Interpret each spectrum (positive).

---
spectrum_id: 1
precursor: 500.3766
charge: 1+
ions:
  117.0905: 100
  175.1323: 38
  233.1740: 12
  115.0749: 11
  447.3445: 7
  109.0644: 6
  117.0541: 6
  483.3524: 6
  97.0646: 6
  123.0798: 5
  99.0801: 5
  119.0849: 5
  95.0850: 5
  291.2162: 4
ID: Fragments with one fitting formula: 123.0798 C8H11O+, 117.0905 C6H13O2+, 117.0541 C5H9O3+, 115.0749 C6H11O2+, 109.0644 C7H9O+, 99.0801 C6H11O+, 97.0646 C6H9O+. No confident formula. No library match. Retention time: 461 s.

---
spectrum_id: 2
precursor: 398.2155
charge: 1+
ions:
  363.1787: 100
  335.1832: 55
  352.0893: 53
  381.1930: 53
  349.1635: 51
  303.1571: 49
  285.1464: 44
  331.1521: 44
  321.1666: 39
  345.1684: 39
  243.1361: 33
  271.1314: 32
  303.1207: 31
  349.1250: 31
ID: No confident formula. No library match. Retention time: 467 s.

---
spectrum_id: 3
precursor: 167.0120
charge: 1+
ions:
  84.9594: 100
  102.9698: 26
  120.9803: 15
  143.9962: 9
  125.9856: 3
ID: Likely inorganic or metal-containing ion. Estimated probability 0.80. Retention time: 473 s.

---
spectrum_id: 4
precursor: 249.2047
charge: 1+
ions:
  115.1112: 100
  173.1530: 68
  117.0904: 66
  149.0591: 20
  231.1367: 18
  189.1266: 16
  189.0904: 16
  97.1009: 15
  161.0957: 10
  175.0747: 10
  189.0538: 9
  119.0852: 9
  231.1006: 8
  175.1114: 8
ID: Fragments with one fitting formula: 173.1530 C10H21O2+, 117.0904 C6H13O2+, 115.1112 C7H15O+. No confident formula. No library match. Retention time: 479 s.

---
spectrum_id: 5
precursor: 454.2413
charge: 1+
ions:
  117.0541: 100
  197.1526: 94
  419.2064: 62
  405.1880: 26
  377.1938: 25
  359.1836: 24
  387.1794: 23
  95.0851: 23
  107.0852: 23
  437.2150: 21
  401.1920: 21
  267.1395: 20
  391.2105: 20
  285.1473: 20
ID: Fragments with one fitting formula: 117.0541 C5H9O3+, 107.0852 C8H11+, 95.0851 C7H11+. No confident formula. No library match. Retention time: 498 s.

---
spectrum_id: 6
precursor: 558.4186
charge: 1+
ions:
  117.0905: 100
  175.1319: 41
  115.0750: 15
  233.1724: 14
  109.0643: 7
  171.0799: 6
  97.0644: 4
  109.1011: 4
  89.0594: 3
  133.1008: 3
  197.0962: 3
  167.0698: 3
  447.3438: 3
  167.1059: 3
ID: Fragments with one fitting formula: 117.0905 C6H13O2+, 115.0750 C6H11O2+, 109.0643 C7H9O+. No confident formula. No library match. Retention time: 501 s.

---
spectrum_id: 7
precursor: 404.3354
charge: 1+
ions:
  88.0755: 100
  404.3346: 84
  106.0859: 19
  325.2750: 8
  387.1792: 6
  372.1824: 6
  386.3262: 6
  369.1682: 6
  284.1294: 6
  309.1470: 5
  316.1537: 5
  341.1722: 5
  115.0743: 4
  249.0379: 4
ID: Fragments with one fitting formula: 106.0859 C4H12NO2+, 88.0755 C4H10NO+. No confident formula. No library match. Retention time: 504 s.

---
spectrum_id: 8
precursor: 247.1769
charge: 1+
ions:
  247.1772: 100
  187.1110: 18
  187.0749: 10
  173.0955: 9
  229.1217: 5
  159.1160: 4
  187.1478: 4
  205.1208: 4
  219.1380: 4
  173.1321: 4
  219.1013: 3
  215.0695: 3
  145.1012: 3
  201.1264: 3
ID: No confident formula. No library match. Retention time: 507 s.

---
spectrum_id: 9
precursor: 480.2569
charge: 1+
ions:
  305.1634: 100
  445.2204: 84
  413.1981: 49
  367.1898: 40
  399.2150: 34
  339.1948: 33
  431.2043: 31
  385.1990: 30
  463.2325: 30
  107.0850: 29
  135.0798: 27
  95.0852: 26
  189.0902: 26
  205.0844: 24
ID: Fragments with one fitting formula: 135.0798 C9H11O+, 107.0850 C8H11+, 95.0852 C7H11+. No confident formula. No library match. Retention time: 512 s.

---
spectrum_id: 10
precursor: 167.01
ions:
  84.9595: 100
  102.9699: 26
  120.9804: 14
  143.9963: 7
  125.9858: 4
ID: Probably not a sample metabolite as such: calcium adduct ion, CaC3H8N2O2Na+. Estimated probability 0.86. Retention time: 515 s.

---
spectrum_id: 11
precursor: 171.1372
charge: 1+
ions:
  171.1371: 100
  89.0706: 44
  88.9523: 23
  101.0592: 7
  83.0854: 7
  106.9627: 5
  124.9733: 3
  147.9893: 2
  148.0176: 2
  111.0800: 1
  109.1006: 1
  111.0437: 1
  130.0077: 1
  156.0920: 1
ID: Fragments with one fitting formula: 101.0592 C5H9O2+, 83.0854 C6H11+. No confident formula. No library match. Retention time: 517 s.

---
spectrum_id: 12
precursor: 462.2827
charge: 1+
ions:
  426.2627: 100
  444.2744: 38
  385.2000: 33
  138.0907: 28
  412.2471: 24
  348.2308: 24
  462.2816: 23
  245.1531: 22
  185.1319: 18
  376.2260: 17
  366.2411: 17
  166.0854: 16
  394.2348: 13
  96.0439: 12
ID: Fragments with one fitting formula: 138.0907 C8H12NO+, 96.0439 C5H6NO+. No confident formula. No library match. Retention time: 519 s.

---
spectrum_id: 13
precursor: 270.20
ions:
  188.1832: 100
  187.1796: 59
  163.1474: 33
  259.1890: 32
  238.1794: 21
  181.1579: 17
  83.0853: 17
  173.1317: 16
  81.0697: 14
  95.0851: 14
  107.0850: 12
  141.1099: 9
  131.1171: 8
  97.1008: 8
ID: Fragments with one fitting formula: 163.1474 C12H19+, 107.0850 C8H11+, 97.1008 C7H13+, 95.0851 C7H11+, 83.0853 C6H11+, 81.0697 C6H9+. No confident formula. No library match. Retention time: 522 s.

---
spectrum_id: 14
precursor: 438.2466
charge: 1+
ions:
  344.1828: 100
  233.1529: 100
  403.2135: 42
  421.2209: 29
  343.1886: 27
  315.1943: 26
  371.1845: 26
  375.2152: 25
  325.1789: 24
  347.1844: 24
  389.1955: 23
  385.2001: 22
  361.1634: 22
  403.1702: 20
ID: No confident formula. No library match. Retention time: 523 s.

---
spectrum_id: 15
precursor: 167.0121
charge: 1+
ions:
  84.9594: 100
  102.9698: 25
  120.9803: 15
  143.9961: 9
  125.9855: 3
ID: Likely inorganic or metal-containing ion. Estimated probability 0.80. Retention time: 527 s.

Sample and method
Source given for the study: environmental samples
Mass spectrometer: Q Exactive
Preparation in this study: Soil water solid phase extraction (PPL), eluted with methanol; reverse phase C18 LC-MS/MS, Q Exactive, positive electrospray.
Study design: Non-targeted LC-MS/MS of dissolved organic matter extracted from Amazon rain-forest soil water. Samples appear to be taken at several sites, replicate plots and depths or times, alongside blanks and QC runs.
Sample metadata: material: soil dissolved organic matter; setting: Amazon rain-forest soil; extract: solid phase extraction (PPL), methanol; method: C18 reverse phase, positive mode, Q Exactive
Data set: Soil DOM
Keywords: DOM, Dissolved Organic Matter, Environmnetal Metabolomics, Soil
